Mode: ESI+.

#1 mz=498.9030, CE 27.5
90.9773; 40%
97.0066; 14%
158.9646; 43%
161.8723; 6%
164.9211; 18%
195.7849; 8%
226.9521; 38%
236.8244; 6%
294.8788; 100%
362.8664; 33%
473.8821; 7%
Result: Likely inorganic or metal-containing ion. Estimated probability 0.80. The spectrum may be mixed. Retention time: 33.2 min.

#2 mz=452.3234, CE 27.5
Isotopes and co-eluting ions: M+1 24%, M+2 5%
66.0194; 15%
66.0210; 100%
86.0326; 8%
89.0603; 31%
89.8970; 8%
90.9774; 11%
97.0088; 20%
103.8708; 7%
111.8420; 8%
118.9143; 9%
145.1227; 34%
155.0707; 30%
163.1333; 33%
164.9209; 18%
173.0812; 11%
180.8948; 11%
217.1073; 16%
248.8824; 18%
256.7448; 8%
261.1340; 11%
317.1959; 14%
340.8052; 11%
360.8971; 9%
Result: Tentative composition C22H46NO8+. A better scan would help confirm this. Much of the strong signal is not assigned to this ion. Retention time: 33.2 min.

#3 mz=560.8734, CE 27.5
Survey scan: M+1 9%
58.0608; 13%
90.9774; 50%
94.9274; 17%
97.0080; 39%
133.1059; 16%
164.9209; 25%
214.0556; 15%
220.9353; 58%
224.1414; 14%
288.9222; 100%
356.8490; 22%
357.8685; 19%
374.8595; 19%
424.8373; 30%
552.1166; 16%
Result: Likely inorganic or metal-containing ion. Estimated probability 0.80. Retention time: 33.2 min.

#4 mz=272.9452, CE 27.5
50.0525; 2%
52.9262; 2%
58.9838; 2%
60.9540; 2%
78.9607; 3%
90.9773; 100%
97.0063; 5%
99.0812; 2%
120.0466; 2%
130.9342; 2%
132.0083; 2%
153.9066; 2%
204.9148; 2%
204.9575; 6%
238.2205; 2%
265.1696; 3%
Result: Likely inorganic or metal-containing ion. A better scan would help confirm this. Estimated probability 0.78. The spectrum may be mixed. Retention time: 33.2 min.

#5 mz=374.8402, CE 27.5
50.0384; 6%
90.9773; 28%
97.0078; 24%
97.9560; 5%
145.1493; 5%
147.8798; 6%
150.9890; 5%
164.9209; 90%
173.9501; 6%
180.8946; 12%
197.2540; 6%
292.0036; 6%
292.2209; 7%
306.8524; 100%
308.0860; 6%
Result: Likely inorganic or metal-containing ion. Estimated probability 0.80. Retention time: 33.2 min.

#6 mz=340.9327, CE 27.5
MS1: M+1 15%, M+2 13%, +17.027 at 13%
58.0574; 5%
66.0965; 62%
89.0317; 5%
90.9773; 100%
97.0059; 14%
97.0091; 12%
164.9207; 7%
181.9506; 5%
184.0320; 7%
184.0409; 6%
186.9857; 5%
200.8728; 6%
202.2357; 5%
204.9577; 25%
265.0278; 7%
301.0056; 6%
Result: Likely inorganic or metal-containing ion. Estimated probability 0.80. Retention time: 33.2 min.

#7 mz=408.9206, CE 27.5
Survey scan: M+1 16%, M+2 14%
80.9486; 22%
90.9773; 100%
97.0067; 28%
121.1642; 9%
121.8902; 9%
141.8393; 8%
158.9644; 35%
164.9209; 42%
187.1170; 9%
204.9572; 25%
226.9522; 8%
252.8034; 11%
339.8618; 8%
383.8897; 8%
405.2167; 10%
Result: Likely inorganic or metal-containing ion. Estimated probability 0.80. Retention time: 33.2 min.

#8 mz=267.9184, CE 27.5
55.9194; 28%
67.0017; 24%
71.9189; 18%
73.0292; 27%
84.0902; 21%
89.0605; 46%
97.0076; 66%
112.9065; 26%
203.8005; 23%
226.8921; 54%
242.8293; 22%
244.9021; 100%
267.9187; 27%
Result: Likely inorganic or metal-containing ion. A better scan would help confirm this. Estimated probability 0.78. The spectrum may be mixed. Retention time: 33.2 min.

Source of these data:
Sample origin: Homo sapiens
Instrument: Thermo Q Exactive Orbitrap
Preparation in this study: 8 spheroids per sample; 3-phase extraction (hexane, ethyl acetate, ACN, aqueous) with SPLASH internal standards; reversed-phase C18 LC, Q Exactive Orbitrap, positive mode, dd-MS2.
Sample: treatment: adipogenic differentiation cocktail; method: hexane phase; reversed phase C18; positive mode; material: Adipocyte spheroids; strain: TERT-hWA; extract: hexane phase; time: day 12
Data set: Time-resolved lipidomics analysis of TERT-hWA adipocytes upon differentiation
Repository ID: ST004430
